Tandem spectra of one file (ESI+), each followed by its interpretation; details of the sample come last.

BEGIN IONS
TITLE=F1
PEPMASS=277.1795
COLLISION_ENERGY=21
54.9865 4
95.8576 4
159.1166 5 C12H15+ loss of C5H10O3
221.1181 7 C13H17O3+ loss of C4H8
264.2373 4
277.1797 100 C17H25O3+ (precursor)
END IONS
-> Ion formula probably C17H25O3+. This scan alone may not settle the call. Estimated probability 0.72. Retention time: 83 s.

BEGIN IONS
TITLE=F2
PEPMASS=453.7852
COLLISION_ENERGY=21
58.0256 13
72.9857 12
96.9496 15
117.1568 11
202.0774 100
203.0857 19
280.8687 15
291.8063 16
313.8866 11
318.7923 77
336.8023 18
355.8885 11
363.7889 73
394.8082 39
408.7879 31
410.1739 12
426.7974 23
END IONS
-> Reads as inorganic or metal-containing ion. Estimated probability 0.80. Retention time: 84 s.

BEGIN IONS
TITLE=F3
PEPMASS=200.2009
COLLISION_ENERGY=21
74.0963 3 C4H12N+ loss of C8H14O
140.1434 24 C9H18N+ loss of C3H8O
158.9743 2
198.0857 2
200.2009 100 C12H26NO+ (precursor)
END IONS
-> Ion C12H26NO+, likely [M+H]+ of C12H25NO; structure open. Estimated probability 0.81. Retention time: 85 s.

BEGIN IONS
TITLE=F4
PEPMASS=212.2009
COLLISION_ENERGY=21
58.9571 5
66.0613 4
72.0809 4 C4H10N+ loss of C9H16O
135.1645 5
140.1433 30 C9H18N+ loss of C4H8O
144.9333 5
154.1603 6
212.2008 100 C13H26NO+ (precursor)
END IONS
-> Ion formula probably C13H26NO+. Estimated probability 0.79. Retention time: 85 s.

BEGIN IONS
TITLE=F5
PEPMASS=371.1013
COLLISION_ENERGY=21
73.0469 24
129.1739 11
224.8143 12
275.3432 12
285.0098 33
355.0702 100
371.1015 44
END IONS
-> Reads as siloxane background ion. Estimated probability 0.95. Retention time: 85 s.

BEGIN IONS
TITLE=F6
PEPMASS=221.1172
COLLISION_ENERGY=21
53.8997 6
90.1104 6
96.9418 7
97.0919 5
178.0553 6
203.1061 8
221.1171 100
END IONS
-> Ion formula probably C13H17O3+. Retention time: 85 s.

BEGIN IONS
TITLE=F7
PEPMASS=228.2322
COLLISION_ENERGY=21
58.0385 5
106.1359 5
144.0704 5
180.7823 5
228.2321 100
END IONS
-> Ion formula probably C14H30NO+. Retention time: 86 s.

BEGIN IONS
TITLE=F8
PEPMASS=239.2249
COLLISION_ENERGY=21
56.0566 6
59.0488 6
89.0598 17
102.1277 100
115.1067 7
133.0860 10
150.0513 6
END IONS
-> No confident formula. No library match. Retention time: 86 s.

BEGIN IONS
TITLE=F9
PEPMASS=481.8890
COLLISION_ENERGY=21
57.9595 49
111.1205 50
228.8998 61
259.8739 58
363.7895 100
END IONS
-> Reads as inorganic or metal-containing ion. Estimated probability 0.65. Retention time: 86 s.

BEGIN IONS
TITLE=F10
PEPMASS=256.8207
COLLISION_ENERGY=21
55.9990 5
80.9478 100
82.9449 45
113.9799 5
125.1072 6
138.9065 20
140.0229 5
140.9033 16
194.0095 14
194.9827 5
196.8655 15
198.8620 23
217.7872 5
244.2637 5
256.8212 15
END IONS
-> Reads as inorganic or metal-containing ion. Estimated probability 0.80. The spectrum may be mixed. Retention time: 87 s.

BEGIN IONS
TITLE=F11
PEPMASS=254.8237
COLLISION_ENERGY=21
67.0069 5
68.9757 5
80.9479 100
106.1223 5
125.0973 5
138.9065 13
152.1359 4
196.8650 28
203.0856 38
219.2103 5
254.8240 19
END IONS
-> Reads as salt cluster ion (Cl4Na5+). Estimated probability 0.97. Retention time: 87 s.

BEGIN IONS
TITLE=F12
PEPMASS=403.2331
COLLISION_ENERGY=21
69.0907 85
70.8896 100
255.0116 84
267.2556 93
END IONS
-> Ion formula probably C20H35O8+. This scan alone may not settle the call. Much of the strong signal is not assigned to this ion. Retention time: 87 s.

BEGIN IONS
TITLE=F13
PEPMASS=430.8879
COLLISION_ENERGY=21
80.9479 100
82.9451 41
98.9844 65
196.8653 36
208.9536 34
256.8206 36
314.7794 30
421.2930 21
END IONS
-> Reads as inorganic or metal-containing ion. Estimated probability 0.80. The spectrum may be mixed. Retention time: 87 s.

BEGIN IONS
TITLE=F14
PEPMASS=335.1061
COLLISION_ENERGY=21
117.8703 2
170.9011 2
203.0854 11 C8H15N2O2S+ loss of C8H4O2
335.1057 100 C16H19N2O4S+ (precursor)
END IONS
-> Ion formula probably C16H19N2O4S+. Estimated probability 0.54. Retention time: 88 s.
Structure candidates for C16H18N2O4S [M+H]+, most likely first: Penicillin G, CC1(C)SC2C(NC(=O)Cc3ccccc3)C(=O)N2C1C(=O)O, p=0.19; not listed, p=0.81

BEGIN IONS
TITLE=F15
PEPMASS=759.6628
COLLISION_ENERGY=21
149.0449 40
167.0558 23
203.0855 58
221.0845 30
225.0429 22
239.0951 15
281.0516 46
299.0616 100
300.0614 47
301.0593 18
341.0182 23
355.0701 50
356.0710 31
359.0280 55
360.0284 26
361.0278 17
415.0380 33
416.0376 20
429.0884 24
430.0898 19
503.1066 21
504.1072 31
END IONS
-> No confident formula. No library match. The spectrum may be mixed. Retention time: 88 s.

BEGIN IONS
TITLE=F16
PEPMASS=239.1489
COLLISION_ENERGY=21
89.0597 67 C4H9O2+ loss of C6H14O4
102.1277 23
128.1204 1
133.0859 50 C6H13O3+ loss of C4H10O3
151.0964 5 C6H15O4+ loss of C4H8O2
177.1118 9 C8H17O4+ loss of C2H6O2
195.1229 4 C8H19O5+ loss of C2H4O
239.1489 100 C10H23O6+ (precursor)
END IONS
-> Likely pentaethylene glycol, OCCOCCOCCOCCOCCO (C10H22O6, [M+H]+). Estimated probability 0.88. Retention time: 89 s.
Structure candidates for C10H22O6 [M+H]+, most likely first: pentaethylene glycol, OCCOCCOCCOCCOCCO, p=0.88; not listed, p=0.12

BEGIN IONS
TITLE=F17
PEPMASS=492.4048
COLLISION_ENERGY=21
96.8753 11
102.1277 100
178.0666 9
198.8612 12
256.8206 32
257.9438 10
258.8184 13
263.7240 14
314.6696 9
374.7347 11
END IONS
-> Ion formula probably C30H54NO4+. This scan alone may not settle the call. Much of the strong signal is not assigned to this ion. Retention time: 89 s.

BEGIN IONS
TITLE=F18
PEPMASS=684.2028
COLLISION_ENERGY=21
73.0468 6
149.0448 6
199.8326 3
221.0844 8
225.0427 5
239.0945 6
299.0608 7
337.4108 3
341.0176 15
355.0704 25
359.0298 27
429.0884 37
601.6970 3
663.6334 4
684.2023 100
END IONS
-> Reads as siloxane background ion. Estimated probability 0.95. Retention time: 90 s.

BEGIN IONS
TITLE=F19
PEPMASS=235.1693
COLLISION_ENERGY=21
71.9309 1
179.1068 3 C11H15O2+ loss of C4H8
216.2043 1
235.1692 100 C15H23O2+ (precursor)
END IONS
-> Ion formula probably C15H23O2+. Estimated probability 0.90. Retention time: 90 s.

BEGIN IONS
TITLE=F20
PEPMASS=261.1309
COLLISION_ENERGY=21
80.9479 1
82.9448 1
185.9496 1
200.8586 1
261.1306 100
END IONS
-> Composition C10H22NaO6+; not identified further. Another ion of the same compound would help confirm this. Retention time: 90 s.

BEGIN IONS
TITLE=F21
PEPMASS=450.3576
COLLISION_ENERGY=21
60.0789 14
60.0808 100 C3H10N+
83.9125 13
87.9835 13
302.8714 13
322.9871 12
419.3608 12
END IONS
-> Ion formula probably C27H48NO4+. Estimated probability 0.66. Retention time: 90 s.

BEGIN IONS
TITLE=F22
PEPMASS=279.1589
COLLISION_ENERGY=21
57.0700 22 C4H9+
61.9786 8
71.0855 8 C5H11+
78.0208 7
111.9284 8
119.9905 7
149.0234 100 C8H5O3+ loss of C8H18O
167.0339 27 C8H7O4+ loss of C8H16
203.0859 45
208.1333 8
251.0707 13
252.7399 8
279.1577 18 C16H23O4+ (precursor)
END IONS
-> Ion C16H23O4+, likely [M+H]+ of C16H22O4; structure open. Likely class: Benzene and substituted derivatives. This scan alone may not settle the call. Estimated probability 0.92. Retention time: 91 s.
Structure candidates for C16H22O4 [M+H]+, most likely first: Dibutyl phthalate, CCCCOC(=O)c1ccccc1C(=O)OCCCC, p=0.27; Octyl hydrogen phthalate, CCCCCCCCOC(=O)c1ccccc1C(=O)O, p=0.05; Diisobutyl phthalate, CC(C)COC(=O)c1ccccc1C(=O)OCC(C)C, p=0.04; MEHP, CCCCC(CC)COC(=O)c1ccccc1C(=O)O, p=0.04; not listed, p=0.60

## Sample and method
Organism or sample type: Homo sapiens; human cytomegalovirus
MS platform: Thermo Orbitrap Exploris 240
This injection: treatment: HCMV infection with vehicle (water); time: 72 hours post infection; material: cultured primary fibroblast cells; method: positive mode, reversed phase C18; strain: primary human foreskin fibroblasts (HFF); chromatography: Reversed phase; Phenomenex Kinetex C18 (100 x 2.1mm,2.6um)
Project: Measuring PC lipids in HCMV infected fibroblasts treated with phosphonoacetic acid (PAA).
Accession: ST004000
